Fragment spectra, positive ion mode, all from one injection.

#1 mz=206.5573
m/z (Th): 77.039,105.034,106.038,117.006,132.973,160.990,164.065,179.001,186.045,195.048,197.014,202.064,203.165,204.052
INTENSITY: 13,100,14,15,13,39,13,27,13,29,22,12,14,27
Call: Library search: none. No formula scored well. Elutes at 333 s.

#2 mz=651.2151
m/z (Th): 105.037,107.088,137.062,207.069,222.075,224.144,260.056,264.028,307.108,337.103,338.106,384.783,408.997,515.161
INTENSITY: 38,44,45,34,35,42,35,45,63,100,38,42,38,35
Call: Best ion formula, uncertain: C36H36NaO10+. This ion alone may not settle the call. Elutes at 172 s.

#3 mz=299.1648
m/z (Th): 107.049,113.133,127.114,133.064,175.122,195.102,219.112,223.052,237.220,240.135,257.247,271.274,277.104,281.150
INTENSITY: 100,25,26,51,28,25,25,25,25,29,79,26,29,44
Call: Best ion formula, uncertain: C19H23O3+. May be an in-source fragment. Much of the strong signal is not assigned to this ion. Elutes at 194 s.

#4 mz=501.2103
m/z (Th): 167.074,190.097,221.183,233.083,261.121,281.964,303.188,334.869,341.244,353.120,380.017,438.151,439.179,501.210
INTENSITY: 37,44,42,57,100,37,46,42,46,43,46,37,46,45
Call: Best ion formula, uncertain: C25H34NaO9+. This ion alone may not settle the call. Much of the strong signal is not assigned to this ion. Elutes at 196 s.

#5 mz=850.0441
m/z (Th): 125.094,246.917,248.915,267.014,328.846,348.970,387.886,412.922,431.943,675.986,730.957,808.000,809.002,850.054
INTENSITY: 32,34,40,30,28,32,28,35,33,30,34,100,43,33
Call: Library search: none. No formula scored well. Losses from the precursor: C3H6 to 808.000. Elutes at 68 s.

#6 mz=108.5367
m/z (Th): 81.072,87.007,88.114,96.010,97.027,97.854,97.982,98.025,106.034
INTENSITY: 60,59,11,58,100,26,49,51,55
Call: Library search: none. No formula scored well. Elutes at 164 s.

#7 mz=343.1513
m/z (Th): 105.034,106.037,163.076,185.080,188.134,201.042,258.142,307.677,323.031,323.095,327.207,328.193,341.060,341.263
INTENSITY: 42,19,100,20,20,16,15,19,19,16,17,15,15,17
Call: Best ion formula, uncertain: C20H23O5+. This scan alone may not settle the call. Much of the strong signal is not assigned to this ion. Elutes at 139 s.

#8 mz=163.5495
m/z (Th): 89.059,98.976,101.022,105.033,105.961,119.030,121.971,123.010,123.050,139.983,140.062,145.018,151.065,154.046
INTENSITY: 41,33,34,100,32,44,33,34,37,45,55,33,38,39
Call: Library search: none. No formula scored well. Elutes at 201 s.

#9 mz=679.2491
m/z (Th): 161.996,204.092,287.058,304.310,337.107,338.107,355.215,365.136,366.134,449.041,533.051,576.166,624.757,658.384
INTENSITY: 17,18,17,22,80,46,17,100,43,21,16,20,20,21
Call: Best ion formula, uncertain: C38H40NaO10+. This ion alone may not settle the call. Elutes at 340 s.

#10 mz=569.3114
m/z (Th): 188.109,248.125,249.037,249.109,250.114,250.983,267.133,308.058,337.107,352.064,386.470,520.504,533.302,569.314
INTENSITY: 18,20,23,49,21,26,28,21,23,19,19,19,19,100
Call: Best ion formula, uncertain: C24H50NaO13+. This ion alone may not settle the call. Much of the strong signal is not assigned to this ion. Elutes at 176 s.

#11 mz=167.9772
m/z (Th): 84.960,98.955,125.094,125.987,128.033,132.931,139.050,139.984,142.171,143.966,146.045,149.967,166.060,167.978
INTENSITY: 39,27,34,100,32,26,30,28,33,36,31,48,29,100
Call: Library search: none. No formula scored well. Losses from the precursor: H2O to 149.967. Elutes at 84 s.

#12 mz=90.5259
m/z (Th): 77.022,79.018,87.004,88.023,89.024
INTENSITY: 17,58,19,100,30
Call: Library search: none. No formula scored well. Elutes at 182 s.

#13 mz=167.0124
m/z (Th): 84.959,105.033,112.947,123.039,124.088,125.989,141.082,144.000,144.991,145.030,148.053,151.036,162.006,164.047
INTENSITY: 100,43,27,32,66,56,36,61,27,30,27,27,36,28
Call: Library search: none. No formula scored well. Elutes at 232 s.

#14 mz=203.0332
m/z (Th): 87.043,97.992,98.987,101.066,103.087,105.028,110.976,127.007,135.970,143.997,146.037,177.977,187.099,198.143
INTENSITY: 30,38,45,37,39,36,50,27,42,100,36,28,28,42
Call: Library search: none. Candidate ion formulas, none certain: C6H8ClN4O2+ (48% of fragment height). Elutes at 313 s.

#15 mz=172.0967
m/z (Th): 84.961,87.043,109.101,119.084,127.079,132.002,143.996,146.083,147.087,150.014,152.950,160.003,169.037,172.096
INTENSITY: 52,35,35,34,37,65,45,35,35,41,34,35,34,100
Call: Best ion formula, uncertain: C8H14NO3+. This scan alone may not settle the call. Much of the strong signal is not assigned to this ion. Elutes at 130 s.

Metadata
Organism or sample type: Homo sapiens
Acquired on: maXis (Bruker Daltonics maXis series)
Preparation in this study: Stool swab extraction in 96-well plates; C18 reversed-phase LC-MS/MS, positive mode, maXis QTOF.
Sample: material: human stool
Title: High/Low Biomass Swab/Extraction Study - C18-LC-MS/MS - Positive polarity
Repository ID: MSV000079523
